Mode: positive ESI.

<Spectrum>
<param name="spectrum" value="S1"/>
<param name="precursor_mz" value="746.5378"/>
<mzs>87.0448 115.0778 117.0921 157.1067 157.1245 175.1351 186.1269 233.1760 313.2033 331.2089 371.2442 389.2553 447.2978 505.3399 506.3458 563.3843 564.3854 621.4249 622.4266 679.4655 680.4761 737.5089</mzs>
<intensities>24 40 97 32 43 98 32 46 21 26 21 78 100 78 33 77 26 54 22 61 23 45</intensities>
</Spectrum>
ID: Low-mass fragments fit 115.0778 C6H11O2+, 87.0448 C4H7O2+. It comes off at 9.4 min.

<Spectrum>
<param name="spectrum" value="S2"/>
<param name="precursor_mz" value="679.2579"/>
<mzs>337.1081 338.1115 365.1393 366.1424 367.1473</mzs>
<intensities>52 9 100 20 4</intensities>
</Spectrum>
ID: Ranked ion formulas (unconfirmed): C40H39O10+ (score 0.13, explains 100%). It comes off at 9.7 min.

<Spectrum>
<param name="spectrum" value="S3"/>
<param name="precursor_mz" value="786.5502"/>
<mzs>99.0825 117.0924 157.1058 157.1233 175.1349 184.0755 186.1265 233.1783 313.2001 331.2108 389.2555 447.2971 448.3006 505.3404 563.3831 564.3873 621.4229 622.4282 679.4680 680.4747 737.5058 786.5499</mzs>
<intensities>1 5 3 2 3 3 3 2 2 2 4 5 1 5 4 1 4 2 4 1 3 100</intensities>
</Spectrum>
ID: Tentative composition C44H78NNaO7P+. Another ion of the same compound would help confirm this. Confidence 0.77. It comes off at 9.6 min.
Fragment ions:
786.5499: C44H78NNaO7P+ (precursor)
186.1265: C11H17NNa+
175.1349: C9H19O3+
157.1233: C9H17O2+
117.0924: C6H13O2+
99.0825: C6H11O+

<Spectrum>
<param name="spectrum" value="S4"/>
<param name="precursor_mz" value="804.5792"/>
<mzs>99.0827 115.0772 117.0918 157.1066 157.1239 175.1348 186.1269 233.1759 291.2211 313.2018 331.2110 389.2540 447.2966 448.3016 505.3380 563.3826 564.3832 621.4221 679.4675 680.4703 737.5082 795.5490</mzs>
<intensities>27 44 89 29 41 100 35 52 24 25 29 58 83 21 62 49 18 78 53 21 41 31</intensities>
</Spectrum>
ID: Low-mass fragments fit 99.0827 C6H11O+. It comes off at 9.8 min.

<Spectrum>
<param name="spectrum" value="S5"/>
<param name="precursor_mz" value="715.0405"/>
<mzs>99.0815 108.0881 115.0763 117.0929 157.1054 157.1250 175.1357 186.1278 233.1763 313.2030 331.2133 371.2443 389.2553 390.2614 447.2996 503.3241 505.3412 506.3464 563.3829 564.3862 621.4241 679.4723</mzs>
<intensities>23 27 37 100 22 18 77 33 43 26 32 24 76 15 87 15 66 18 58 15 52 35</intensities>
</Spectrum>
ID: Low-mass fragments fit 157.1250 C9H17O2+. It comes off at 9.2 min.

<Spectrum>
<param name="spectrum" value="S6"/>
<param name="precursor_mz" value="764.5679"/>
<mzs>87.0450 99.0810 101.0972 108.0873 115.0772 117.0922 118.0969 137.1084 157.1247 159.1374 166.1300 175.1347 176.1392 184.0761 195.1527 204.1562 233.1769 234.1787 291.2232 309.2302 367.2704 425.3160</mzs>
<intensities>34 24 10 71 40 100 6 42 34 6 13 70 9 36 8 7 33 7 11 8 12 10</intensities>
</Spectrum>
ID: A weak lead: PC O-36:6, C44H78NO7P, [M+H]+. A better scan would help confirm this. Confidence 0.60. It comes off at 9.6 min.
Fragment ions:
233.1769: C12H25O4+
175.1347: C9H19O3+
159.1374: C9H19O2+
157.1247: C9H17O2+
117.0922: C6H13O2+
115.0772: C6H11O2+
101.0972: C6H13O+
99.0810: C6H11O+
87.0450: C4H7O2+

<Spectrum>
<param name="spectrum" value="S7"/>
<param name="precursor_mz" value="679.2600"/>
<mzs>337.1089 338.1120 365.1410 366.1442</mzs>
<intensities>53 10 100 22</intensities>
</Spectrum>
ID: Ranked ion formulas (unconfirmed): C33H43O15+ (score 0.30, explains 97%); C31H44NaO15+ (score 0.09, explains 97%). It comes off at 9.2 min.

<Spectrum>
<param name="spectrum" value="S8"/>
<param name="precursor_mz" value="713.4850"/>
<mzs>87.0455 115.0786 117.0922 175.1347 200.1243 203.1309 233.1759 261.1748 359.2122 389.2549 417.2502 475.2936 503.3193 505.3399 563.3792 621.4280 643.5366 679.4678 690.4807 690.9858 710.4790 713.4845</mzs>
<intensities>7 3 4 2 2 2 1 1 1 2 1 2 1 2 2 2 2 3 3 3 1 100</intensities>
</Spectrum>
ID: Low-mass fragments fit 87.0455 C4H7O2+. It comes off at 9.4 min.

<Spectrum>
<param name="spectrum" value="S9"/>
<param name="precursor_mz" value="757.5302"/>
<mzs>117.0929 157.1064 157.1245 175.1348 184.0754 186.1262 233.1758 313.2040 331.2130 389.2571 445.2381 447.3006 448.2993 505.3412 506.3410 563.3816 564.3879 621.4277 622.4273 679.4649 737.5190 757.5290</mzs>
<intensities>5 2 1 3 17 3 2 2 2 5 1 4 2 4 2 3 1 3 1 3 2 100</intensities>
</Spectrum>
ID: Tentative composition C42H75N2NaO6P+. Another ion of the same compound would help confirm this. Confidence 0.89. It comes off at 9.4 min.
Fragment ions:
757.5290: C42H75N2NaO6P+ (precursor)
186.1262: C11H17NNa+
157.1245: C9H17O2+
117.0929: C6H13O2+

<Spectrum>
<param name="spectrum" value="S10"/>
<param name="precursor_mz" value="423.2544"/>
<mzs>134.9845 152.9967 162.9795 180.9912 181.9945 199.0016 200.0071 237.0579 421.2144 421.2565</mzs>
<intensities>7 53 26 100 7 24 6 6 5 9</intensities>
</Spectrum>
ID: Likely formula C20H39O7P ([M+H]+, ion C20H40O7P+). A better scan would help confirm this. Confidence 0.81. It comes off at 9.8 min.
Fragment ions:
180.9912: C4H6O6P+
162.9795: C4H4O5P+
152.9967: C3H6O5P+
134.9845: C3H4O4P+
Chance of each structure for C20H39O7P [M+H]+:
dibutyl 2-dibutoxyphosphorylbutanedioate, CCCCOC(=O)CC(C(=O)OCCCC)P(=O)(OCCCC)OCCCC, p=30%
(1,4-dioctoxy-1,4-dioxobutan-2-yl)phosphonic acid, CCCCCCCCOC(=O)CC(C(=O)OCCCCCCCC)P(=O)(O)O, p=11%
something else, p=59%

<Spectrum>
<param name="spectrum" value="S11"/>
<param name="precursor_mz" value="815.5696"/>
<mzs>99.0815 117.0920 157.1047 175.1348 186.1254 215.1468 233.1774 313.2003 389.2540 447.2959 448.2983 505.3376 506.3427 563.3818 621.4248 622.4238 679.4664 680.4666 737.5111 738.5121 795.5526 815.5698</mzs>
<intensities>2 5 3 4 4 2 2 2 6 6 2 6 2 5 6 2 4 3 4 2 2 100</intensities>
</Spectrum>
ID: Tentative composition C46H81NaO8P+. Another ion of the same compound would help confirm this. Confidence 0.56. It comes off at 9.8 min.
Fragment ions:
815.5698: C46H81NaO8P+ (precursor)
737.5111: C40H75NaO8P+
563.3818: C31H57NaO5P+
505.3376: C26H50O7P+
233.1774: C12H25O4+
175.1348: C9H19O3+
117.0920: C6H13O2+
99.0815: C6H11O+

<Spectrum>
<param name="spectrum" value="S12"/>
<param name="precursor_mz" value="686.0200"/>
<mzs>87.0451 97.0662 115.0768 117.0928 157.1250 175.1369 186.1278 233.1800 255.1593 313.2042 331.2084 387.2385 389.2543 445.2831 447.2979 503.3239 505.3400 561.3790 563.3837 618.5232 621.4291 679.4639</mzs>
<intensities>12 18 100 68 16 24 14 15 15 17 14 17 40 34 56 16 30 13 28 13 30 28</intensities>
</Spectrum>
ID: Low-mass fragments fit 157.1250 C9H17O2+, 87.0451 C4H7O2+. It comes off at 9.1 min.

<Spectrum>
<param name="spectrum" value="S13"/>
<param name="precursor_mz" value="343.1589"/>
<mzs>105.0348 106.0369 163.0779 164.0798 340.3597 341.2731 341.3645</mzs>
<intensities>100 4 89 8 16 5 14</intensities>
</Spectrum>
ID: [M+H]+ of C20H22O5; best candidate, uncertain: Di(propylene glycol) dibenzoate, CC(COCC(C)OC(=O)c1ccccc1)OC(=O)c1ccccc1. Likely class: Benzene and substituted derivatives. Confidence 0.60. It comes off at 9.5 min.
Fragment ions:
163.0779: C10H11O2+
105.0348: C7H5O+
Chance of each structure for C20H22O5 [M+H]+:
Di(propylene glycol) dibenzoate, CC(COCC(C)OC(=O)c1ccccc1)OC(=O)c1ccccc1, p=60%
2-(2-benzoyloxypropoxy)propyl benzoate, CC(COC(=O)c1ccccc1)OCC(C)OC(=O)c1ccccc1, p=11%
3-(3-benzoyloxypropoxy)propyl benzoate, O=C(OCCCOCCCOC(=O)c1ccccc1)c1ccccc1, p=10%
2-(1-benzoyloxypropan-2-yloxy)propyl benzoate, CC(COC(=O)c1ccccc1)OC(C)COC(=O)c1ccccc1, p=9%
something else, p=10%

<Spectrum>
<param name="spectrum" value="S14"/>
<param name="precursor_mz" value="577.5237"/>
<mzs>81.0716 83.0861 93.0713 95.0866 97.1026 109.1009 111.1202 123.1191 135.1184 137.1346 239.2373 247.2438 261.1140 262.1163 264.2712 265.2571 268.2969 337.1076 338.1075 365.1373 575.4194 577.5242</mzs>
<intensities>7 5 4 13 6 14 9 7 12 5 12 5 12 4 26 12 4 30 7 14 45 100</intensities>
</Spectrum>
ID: The ion is C37H69O4+. A better scan would help confirm this. It comes off at 9.8 min.

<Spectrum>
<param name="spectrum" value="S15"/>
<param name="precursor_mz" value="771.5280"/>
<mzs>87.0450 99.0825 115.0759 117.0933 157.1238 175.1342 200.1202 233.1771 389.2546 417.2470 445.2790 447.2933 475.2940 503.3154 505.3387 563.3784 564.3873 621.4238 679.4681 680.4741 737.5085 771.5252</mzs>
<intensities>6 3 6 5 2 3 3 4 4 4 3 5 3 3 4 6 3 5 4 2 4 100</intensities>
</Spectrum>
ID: Low-mass fragments fit 117.0933 C6H13O2+, 87.0450 C4H7O2+. It comes off at 9.8 min.

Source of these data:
Sample origin: Homo sapiens
Instrument: maXis
Preparation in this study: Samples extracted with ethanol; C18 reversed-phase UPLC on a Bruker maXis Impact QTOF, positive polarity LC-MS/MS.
Material: feces
Clinical group: healthy late preterm infant
Method: C18 RP-UPLC maXis Impact positive mode
MassIVE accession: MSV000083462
